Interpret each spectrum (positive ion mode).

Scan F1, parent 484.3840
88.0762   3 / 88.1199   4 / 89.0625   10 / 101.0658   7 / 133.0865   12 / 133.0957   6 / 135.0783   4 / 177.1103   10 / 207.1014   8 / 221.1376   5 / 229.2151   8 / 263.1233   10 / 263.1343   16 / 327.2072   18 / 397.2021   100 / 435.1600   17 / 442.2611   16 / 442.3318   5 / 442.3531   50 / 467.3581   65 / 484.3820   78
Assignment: Losses from the precursor: NH3 to 467.3581. By mass alone: 133.0957 C5H13N2O2+. No confident formula. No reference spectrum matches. It comes off at 1.2 min.

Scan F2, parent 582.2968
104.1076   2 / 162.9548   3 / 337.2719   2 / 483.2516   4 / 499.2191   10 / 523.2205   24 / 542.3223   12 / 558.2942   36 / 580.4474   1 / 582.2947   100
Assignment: Tentative composition C28H50KNO7P+. This ion alone may not settle the call. (p = 0.54). It comes off at 1.2 min.
Peak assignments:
582.2947 C28H50KNO7P+ (precursor)
542.3223 C28H49NO7P+ (loss of HK)
523.2205 C25H41KO7P+ (loss of C3H9N)
499.2191 C23H41KO7P+ (loss of C5H9N)
337.2719 C21H37O3+
162.9548 C2H5KO4P+
104.1076 C5H14NO+

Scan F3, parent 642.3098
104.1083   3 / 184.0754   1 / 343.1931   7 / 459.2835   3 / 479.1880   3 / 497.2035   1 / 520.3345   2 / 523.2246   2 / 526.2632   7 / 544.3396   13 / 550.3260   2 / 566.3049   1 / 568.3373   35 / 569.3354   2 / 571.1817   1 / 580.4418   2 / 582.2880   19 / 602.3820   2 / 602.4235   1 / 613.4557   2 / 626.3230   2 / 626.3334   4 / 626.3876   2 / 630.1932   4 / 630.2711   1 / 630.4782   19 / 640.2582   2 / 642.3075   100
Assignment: Tentative composition C38H44NO8+. This ion alone may not settle the call. It comes off at 1.2 min.

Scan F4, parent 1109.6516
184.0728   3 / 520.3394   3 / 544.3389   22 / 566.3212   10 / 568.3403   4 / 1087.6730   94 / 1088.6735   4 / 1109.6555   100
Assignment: Ion formula C56H100N2NaO14P2+; adduct and structure open. This ion alone may not settle the call. Much of the strong signal is not assigned to this ion. It comes off at 1.2 min.

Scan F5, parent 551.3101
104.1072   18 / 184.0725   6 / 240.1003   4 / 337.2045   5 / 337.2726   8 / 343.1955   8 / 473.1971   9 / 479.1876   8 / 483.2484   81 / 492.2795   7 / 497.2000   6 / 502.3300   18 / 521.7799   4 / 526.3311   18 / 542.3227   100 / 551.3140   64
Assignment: Tentative composition C30H48O7P+. This ion alone may not settle the call. It comes off at 1.4 min.

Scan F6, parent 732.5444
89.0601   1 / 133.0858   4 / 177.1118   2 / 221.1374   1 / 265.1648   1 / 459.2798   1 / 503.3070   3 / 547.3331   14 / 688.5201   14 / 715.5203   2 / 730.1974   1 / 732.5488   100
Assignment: C36H78NO13+; most likely C36H74O13 as [M+NH4]+. No structure assigned. Likely class: Organooxygen compounds. A better scan would help confirm this. (p = 0.77). It comes off at 1.5 min.
Peak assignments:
732.5488 C36H78NO13+ (precursor)
715.5203 C36H75O13+ (loss of NH3)
547.3331 C24H51O13+
503.3070 C22H47O12+
459.2798 C20H43O11+
265.1648 C12H25O6+
221.1374 C10H21O5+
177.1118 C8H17O4+
133.0858 C6H13O3+
89.0601 C4H9O2+
Candidates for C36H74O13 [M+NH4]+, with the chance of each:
CCCCCCCCCCCCOCCOCCOCCOCCOCCOCCOCCOCCOCCOCCOCCOCCO (0.28)
CCCCCCCCCCC(C)OCCOCCOCCOCCOCCOCCOCCOCCOCCOCCOCCOCCO (in silico) (0.03)
none of these (0.69)

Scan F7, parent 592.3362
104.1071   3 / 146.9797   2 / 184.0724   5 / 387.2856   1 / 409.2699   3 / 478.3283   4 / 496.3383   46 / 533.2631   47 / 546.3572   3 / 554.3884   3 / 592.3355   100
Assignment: C30H52NNaO7P+; most likely C30H52NO7P as [M+Na]+. No structure assigned. Likely class: Glycerophospholipids. (p = 0.78). It comes off at 1.6 min.
Peak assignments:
592.3355 C30H52NNaO7P+ (precursor)
533.2631 C27H43NaO7P+ (loss of C3H9N)
104.1071 C5H14NO+

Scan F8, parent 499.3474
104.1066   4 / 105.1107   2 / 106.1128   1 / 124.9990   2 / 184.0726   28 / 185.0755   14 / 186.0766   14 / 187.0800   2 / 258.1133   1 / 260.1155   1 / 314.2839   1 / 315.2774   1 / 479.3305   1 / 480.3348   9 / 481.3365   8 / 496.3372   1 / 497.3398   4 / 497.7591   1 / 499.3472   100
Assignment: Losses from the precursor: H2O to 481.3365. By mass alone: 104.1066 C5H14NO+. Ranked ion formulas (unconfirmed): C23H52N2O7P+ 0.11. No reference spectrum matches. It comes off at 1.6 min.

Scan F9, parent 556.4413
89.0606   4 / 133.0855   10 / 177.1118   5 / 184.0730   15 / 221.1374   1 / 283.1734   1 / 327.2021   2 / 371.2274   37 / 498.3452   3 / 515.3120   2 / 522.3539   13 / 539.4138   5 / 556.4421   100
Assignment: Losses from the precursor: NH3 to 539.4138. By mass alone: 89.0606 C4H9O2+. No confident formula. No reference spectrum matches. It comes off at 1.6 min.

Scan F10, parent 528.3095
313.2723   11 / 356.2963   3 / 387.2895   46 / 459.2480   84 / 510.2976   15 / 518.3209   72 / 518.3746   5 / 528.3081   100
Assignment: C27H47NO7P+; most likely C27H46NO7P as [M+H]+. No structure assigned. Likely class: Glycerophospholipids. (p = 0.88). It comes off at 1.7 min.
Peak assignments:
528.3081 C27H47NO7P+ (precursor)
510.2976 C27H45NO6P+ (loss of H2O)
459.2480 C23H40O7P+ (loss of C4H7N)
387.2895 C25H39O3+
313.2723 C19H37O3+

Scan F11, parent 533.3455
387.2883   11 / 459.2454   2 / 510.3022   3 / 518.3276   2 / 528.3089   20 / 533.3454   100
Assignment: Ion formula C26H54KO8+; adduct and structure open. This ion alone may not settle the call. It comes off at 1.7 min.

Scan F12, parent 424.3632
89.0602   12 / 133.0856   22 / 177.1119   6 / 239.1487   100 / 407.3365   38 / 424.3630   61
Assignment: Likely Laureth-5, CCCCCCCCCCCCOCCOCCOCCOCCOCCO or a close isomer (C22H46O6, [M+NH4]+). Likely class: Organooxygen compounds. (p = 0.78). It comes off at 1.8 min.
Peak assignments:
424.3630 C22H50NO6+ (precursor)
407.3365 C22H47O6+ (loss of NH3)
239.1487 C10H23O6+
Candidates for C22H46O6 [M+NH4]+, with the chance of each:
Laureth-5, CCCCCCCCCCCCOCCOCCOCCOCCOCCO (0.78)
CCCCCCCCCCC(C)OCCOCCOCCOCCOCCO (0.04)
none of these (0.18)

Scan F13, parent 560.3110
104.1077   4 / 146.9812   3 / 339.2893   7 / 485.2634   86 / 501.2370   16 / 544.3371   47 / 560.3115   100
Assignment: Likely the lipid LPC 18:1 (C26H52NO7P, [M+K]+). A better scan would help confirm this. (p = 0.79). It comes off at 1.8 min.
Peak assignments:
560.3115 C26H52KNO7P+ (precursor)
501.2370 C23H43KO7P+ (loss of C3H9N)
339.2893 C21H39O3+
104.1077 C5H14NO+

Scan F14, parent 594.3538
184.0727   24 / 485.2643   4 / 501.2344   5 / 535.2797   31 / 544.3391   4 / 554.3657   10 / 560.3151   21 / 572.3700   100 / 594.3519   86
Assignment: Ion formula C30H54NNaO7P+; adduct and structure open. A better scan would help confirm this. It comes off at 1.8 min.

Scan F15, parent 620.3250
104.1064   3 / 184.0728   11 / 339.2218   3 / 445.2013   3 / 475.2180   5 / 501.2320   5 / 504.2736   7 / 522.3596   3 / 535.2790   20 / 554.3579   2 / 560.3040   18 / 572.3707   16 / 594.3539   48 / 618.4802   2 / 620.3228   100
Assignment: Losses from the precursor: C2H4O2 to 560.3040. By mass alone: 104.1064 C5H14NO+. No confident formula. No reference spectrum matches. It comes off at 1.8 min.

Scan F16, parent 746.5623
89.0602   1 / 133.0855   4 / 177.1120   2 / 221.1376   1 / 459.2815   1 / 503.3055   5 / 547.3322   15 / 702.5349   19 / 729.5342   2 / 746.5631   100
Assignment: Tentative composition C37H80NO13+. This spectrum alone may not be enough to confirm it. (p = 0.50). It comes off at 1.8 min.
Peak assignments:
746.5631 C37H80NO13+ (precursor)
729.5342 C37H77O13+ (loss of NH3)
547.3322 C24H51O13+
503.3055 C22H47O12+
221.1376 C10H21O5+
177.1120 C8H17O4+
133.0855 C6H13O3+
89.0602 C4H9O2+
Candidates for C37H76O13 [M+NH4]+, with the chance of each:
CCCCCCCCCCCCCOCCOCCOCCOCCOCCOCCOCCOCCOCCOCCOCCOCCO (0.14)
none of these (0.86)

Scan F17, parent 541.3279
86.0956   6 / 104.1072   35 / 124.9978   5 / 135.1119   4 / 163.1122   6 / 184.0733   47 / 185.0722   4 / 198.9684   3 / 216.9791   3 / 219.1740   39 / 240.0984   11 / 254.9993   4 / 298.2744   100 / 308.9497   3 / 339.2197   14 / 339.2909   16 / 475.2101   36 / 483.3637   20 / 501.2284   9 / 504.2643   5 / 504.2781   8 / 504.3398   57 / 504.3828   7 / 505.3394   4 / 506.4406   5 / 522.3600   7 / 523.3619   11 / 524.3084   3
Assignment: By mass alone: 104.1072 C5H14NO+, 86.0956 C5H12N+. Commonly read as 104.1072 (choline), though other structures fit. No confident formula. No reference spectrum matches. It comes off at 1.9 min.

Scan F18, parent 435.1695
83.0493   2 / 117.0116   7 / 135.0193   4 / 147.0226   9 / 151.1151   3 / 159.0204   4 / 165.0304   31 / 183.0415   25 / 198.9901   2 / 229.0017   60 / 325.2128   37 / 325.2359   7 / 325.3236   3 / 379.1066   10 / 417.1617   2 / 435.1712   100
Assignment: C19H33O7P2+; most likely C19H32O7P2 as [M+H]+. No structure assigned. (p = 0.78). It comes off at 1.9 min.
Peak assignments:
435.1712 C19H33O7P2+ (precursor)
379.1066 C15H25O7P2+ (loss of C4H8)
325.2359 C19H33O4+
229.0017 C5H11O6P2+
165.0304 C5H10O4P+
159.0204 C6H8O3P+
135.0193 C4H8O3P+
Candidates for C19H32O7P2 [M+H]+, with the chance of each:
CC(C)(C)c1ccc(OP2OCC(CO)(COP(O)O)CO2)c(C(C)(C)C)c1 (in silico) (0.18)
none of these (0.82)

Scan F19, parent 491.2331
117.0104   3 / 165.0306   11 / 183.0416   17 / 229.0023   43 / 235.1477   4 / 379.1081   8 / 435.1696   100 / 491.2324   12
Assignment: Tentative composition C23H41O7P2+. Likely class: Benzene and substituted derivatives. (p = 0.59). It comes off at 1.9 min.
Peak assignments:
491.2324 C23H41O7P2+ (precursor)
435.1696 C19H33O7P2+ (loss of C4H8)
379.1081 C15H25O7P2+
229.0023 C5H11O6P2+
165.0306 C5H10O4P+

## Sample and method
Species: Mus musculus
Preparation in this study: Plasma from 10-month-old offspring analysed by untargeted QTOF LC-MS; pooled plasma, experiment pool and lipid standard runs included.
Treatment: maternal control diet plus BPA
Time: 10 months
Material: plasma
Dataset: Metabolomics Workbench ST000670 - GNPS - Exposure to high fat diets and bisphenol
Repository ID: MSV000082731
